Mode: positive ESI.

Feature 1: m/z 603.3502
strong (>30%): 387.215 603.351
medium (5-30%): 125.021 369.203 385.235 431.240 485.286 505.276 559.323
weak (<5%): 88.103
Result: Fragment formulas: 505.276 C26H42NaO8+, 485.286 C27H42NaO6+, 387.215 C21H32NaO5+, 385.235 C22H34NaO4+. Best ion formula, uncertain: C32H52NaO9+. (p = 0.77). Observed at 305 s.

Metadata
Source given for the study: environmental samples
Instrument: Q Exactive
Study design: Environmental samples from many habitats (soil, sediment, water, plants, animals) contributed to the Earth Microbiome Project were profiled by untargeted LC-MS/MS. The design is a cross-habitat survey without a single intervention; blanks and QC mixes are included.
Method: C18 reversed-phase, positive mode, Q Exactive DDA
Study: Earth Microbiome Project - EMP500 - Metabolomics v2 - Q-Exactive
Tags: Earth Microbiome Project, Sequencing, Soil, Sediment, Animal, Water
